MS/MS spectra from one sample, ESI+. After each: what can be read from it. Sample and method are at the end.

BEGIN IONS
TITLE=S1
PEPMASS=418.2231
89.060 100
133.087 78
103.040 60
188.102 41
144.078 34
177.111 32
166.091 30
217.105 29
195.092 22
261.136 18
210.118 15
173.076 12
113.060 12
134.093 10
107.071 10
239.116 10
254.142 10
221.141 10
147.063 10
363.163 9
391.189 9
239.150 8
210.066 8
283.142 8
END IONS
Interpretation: Low-mass fragments fit 113.060 C6H9O2+, 107.071 C4H11O3+, 89.060 C4H9O2+. Commonly read as 89.060 (polyethylene glycol unit), though other structures fit. tR 198 s.

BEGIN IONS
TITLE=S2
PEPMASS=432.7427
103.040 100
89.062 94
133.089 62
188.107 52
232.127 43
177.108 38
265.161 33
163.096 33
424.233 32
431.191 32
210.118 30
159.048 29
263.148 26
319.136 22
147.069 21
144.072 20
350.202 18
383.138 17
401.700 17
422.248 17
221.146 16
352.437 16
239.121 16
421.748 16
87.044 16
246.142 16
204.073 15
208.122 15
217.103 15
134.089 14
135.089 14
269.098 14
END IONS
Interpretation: Losses from the precursor: CH5N to 401.700. Low-mass fragments fit 87.044 C4H7O2+. tR 198 s.

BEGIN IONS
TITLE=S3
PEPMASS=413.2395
133.086 100
89.059 76 C4H9O2+
102.068 55
103.039 53 C4H7O3+
177.112 44 C8H17O4+
221.136 22
155.094 21
80.055 18
175.097 17
406.241 16
199.122 16
291.043 14
243.153 14
250.147 12
87.046 11
207.121 11 C9H19O5+
239.147 11 C10H23O6+
371.228 11 C16H35O9+
192.124 11
191.127 10 C9H19O4+
302.686 10
206.768 10
411.227 10
207.096 9
178.117 9
151.102 9
279.158 8 C16H23O4+
299.044 8
312.122 8
173.106 8
305.823 8
241.100 8
252.905 8
131.068 7
297.122 7
249.747 7
END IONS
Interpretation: Ion formula probably C18H37O10+. This scan alone may not settle the call. Estimated probability 0.79. tR 198 s.

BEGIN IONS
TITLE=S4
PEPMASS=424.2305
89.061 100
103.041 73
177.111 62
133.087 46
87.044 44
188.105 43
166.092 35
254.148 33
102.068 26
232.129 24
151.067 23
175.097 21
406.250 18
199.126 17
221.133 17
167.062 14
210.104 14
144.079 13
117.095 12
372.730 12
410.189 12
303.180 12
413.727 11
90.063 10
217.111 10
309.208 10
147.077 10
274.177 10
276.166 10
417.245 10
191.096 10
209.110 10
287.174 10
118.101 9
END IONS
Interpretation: Low-mass fragments fit 87.044 C4H7O2+. tR 198 s.

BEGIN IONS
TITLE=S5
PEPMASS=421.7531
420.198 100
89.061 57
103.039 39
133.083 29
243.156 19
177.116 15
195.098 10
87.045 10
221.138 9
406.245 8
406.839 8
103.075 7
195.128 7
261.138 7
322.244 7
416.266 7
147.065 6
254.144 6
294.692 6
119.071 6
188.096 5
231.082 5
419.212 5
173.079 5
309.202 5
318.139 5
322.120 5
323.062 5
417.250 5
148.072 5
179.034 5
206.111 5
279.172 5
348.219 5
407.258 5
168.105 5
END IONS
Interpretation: Low-mass fragments fit 103.039 C4H7O3+, 89.061 C4H9O2+. Commonly read as 89.061 (polyethylene glycol unit), though other structures fit. tR 198 s.

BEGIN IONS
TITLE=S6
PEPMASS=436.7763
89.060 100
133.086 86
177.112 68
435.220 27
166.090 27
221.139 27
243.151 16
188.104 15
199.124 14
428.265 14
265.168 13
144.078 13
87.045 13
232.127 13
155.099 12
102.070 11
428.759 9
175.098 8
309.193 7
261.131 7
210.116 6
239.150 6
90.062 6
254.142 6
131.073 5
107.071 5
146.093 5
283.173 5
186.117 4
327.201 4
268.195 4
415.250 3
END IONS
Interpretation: Low-mass fragments fit 89.060 C4H9O2+, 87.045 C4H7O2+. Commonly read as 89.060 (polyethylene glycol unit), though other structures fit. tR 199 s.

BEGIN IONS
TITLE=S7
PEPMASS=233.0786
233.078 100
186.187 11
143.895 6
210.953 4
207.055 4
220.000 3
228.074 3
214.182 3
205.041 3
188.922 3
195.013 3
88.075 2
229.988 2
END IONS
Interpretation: Ion formula probably C11H14NaO4+. This scan alone may not settle the call. tR 199 s.

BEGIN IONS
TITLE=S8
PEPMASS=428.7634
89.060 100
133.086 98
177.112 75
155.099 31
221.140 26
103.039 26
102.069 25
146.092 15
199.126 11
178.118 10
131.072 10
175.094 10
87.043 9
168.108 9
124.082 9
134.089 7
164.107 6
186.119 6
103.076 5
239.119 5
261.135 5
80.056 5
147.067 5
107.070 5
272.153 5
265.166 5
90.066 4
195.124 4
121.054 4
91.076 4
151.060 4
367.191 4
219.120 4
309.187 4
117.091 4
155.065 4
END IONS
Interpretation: Low-mass fragments fit 103.076 C5H11O2+, 103.039 C4H7O3+, 89.060 C4H9O2+. Commonly read as 89.060 (polyethylene glycol unit), though other structures fit. tR 200 s.

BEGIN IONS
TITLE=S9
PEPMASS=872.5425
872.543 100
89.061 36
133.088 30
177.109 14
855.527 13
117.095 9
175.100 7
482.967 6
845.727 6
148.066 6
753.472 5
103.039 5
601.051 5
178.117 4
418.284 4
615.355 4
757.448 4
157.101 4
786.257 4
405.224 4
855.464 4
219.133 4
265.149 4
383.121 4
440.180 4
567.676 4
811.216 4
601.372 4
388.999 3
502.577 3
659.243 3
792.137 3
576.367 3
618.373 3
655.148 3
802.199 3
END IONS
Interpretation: Ion formula probably C38H82NO20+. tR 200 s.

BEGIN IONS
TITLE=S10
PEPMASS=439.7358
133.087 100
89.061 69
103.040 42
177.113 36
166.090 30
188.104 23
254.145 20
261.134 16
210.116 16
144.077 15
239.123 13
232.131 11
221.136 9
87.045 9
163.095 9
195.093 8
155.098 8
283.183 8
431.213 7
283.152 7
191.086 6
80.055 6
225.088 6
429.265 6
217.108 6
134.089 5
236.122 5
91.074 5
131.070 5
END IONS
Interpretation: Low-mass fragments fit 89.061 C4H9O2+. Commonly read as 89.061 (polyethylene glycol unit), though other structures fit. tR 201 s.

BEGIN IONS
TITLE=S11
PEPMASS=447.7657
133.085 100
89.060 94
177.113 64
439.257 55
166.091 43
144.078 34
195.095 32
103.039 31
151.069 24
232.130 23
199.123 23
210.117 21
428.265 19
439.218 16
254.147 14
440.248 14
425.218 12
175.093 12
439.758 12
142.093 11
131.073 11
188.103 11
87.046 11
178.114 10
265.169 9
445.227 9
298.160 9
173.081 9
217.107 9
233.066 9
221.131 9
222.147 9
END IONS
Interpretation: Low-mass fragments fit 103.039 C4H7O3+, 89.060 C4H9O2+. Commonly read as 89.060 (polyethylene glycol unit), though other structures fit. tR 201 s.

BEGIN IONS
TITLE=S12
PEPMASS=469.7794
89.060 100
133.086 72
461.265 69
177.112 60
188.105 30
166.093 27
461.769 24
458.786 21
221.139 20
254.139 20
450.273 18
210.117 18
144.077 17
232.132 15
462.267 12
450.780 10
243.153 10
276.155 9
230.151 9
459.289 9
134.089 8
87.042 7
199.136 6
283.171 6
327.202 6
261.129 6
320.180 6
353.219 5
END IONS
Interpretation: Low-mass fragments fit 89.060 C4H9O2+. Commonly read as 89.060 (polyethylene glycol unit), though other structures fit. tR 202 s.

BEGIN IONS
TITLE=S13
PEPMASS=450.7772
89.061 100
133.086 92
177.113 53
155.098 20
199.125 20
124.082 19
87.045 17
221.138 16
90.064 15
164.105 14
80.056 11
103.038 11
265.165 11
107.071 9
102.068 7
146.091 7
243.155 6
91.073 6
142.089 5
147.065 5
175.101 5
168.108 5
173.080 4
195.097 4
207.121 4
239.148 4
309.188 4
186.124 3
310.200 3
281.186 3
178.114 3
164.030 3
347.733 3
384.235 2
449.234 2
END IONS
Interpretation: Low-mass fragments fit 107.071 C4H11O3+, 103.038 C4H7O3+, 87.045 C4H7O2+. tR 202 s.

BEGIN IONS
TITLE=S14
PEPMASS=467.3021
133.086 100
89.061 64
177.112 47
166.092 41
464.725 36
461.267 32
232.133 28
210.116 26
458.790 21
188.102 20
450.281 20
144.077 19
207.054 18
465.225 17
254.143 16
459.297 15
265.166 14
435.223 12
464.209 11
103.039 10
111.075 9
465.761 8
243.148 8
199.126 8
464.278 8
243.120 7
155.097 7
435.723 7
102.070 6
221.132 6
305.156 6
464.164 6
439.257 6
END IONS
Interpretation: Ion formula probably C26H43O7+. This scan alone may not settle the call. tR 203 s.

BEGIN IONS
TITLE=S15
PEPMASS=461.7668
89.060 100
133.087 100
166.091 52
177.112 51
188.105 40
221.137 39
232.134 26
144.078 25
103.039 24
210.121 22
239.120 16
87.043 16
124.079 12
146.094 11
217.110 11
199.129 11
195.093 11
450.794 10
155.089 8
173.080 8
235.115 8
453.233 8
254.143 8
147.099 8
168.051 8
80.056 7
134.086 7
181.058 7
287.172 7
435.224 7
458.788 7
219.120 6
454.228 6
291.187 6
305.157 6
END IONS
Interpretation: Low-mass fragments fit 103.039 C4H7O3+, 89.060 C4H9O2+, 87.043 C4H7O2+. Commonly read as 89.060 (polyethylene glycol unit), though other structures fit. tR 203 s.

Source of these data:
Species: Homo sapiens
MS platform: maXis
Study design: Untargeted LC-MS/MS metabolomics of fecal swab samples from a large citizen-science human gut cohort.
Material: feces
Extract: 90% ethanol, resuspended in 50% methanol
Clinical group: healthy
Dataset: AmericanGut3K dataset
